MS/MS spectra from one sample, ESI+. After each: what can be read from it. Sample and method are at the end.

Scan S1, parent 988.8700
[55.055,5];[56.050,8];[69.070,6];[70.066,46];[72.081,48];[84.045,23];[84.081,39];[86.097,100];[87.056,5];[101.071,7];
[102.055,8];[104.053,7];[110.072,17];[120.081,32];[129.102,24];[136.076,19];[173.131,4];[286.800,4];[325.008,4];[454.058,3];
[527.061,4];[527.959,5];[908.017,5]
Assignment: Small ions: 136.076 C8H10NO+, 129.102 C6H13N2O+, 120.081 C8H10N+, 110.072 C5H8N3+, 102.055 C4H8NO2+, 101.071 C4H9N2O+, 86.097 C5H12N+, 84.081 C5H10N+, 84.045 C4H6NO+, 72.081 C4H10N+, 70.066 C4H8N+, 69.070 C5H9+, 56.050 C3H6N+, 55.055 C4H7+. Often a marker: 136.076 (tyrosine immonium), 120.081 (phenylalanine immonium), 110.072 (histidine immonium); isomers are possible. No confident formula. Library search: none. Eluted at 5.0 min.

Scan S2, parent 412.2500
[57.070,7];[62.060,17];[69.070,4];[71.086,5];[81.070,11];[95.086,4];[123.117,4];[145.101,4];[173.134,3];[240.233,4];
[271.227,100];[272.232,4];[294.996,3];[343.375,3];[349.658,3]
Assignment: Small ions: 81.070 C6H9+, 62.060 C2H8NO+, 57.070 C4H9+. Ranked ion formulas (unconfirmed): C22H38NO4S+ (74% of fragment height). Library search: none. Eluted at 5.2 min.

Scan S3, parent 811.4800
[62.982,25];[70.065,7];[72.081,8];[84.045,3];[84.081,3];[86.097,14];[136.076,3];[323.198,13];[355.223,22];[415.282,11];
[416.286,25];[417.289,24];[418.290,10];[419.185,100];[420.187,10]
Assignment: Small ions: 86.097 C5H12N+, 72.081 C4H10N+, 70.065 C4H8N+. No confident formula. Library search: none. Eluted at 5.7 min.

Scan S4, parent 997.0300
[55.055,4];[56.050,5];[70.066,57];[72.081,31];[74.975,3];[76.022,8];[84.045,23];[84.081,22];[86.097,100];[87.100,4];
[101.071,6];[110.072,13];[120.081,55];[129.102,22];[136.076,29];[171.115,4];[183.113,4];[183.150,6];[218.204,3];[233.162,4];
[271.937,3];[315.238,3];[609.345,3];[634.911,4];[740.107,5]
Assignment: Small ions: 136.076 C8H10NO+, 120.081 C8H10N+, 110.072 C5H8N3+, 101.071 C4H9N2O+, 86.097 C5H12N+, 84.081 C5H10N+, 84.045 C4H6NO+, 72.081 C4H10N+, 70.066 C4H8N+. Often a marker: 136.076 (tyrosine immonium), 120.081 (phenylalanine immonium), 86.097 (leucine or isoleucine immonium); isomers are possible. No confident formula. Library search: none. Eluted at 5.5 min.

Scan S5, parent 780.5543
[56.050,4] [C3H6N+];[70.065,28] [C4H8N+];[72.081,40] [C4H10N+];[81.070,7] [C6H9+];[84.045,6] [C4H6NO+];[84.081,13] [C5H10N+];[86.097,87] [C5H12N+];[91.054,7] [C7H7+];[104.107,22] [C5H14NO+];[110.072,13];
[120.081,22] [C8H10N+];[129.103,8];[136.076,19] [C8H10NO+];[146.982,100] [C2H5NaO4P+];[422.654,7];[575.510,6];[597.489,22] [C39H65O4+ (loss of C3H15NNaO4P)]
Assignment: Likely the lipid PC 34:2 (C42H80NO8P, [M+Na]+). Eluted at 5.8 min.

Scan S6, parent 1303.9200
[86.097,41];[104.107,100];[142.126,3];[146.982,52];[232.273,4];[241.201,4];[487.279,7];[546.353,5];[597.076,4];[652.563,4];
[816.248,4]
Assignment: Small ions: 104.107 C5H14NO+, 86.097 C5H12N+. Often a marker: 104.107 (choline), 86.097 (leucine or isoleucine immonium); isomers are possible. No confident formula. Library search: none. Eluted at 6.9 min.

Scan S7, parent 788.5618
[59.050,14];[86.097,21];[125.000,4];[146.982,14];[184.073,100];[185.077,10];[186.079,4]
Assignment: Small ions: 86.097 C5H12N+, 59.050 C3H7O+. No confident formula. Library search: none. Eluted at 7.7 min.

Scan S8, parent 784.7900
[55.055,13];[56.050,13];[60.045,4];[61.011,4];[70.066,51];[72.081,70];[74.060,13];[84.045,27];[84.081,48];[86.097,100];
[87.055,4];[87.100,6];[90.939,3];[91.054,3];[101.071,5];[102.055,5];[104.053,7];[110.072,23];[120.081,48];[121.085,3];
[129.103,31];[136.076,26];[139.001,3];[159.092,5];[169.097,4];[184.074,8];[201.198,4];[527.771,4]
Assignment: Small ions: 136.076 C8H10NO+, 129.103 C6H13N2O+, 120.081 C8H10N+, 110.072 C5H8N3+, 101.071 C4H9N2O+, 86.097 C5H12N+, 84.081 C5H10N+, 84.045 C4H6NO+, 74.060 C3H8NO+, 72.081 C4H10N+, 70.066 C4H8N+, 56.050 C3H6N+, 55.055 C4H7+. Often a marker: 136.076 (tyrosine immonium), 120.081 (phenylalanine immonium), 110.072 (histidine immonium); isomers are possible. No confident formula. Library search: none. Eluted at 5.0 min.

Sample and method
Organism or sample type: Mus musculus
Mass spectrometer: Q Exactive
Run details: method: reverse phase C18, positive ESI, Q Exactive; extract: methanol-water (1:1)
Project: ABX 3D Mouse Plates 1-16
Keywords: 3DMouse
Repository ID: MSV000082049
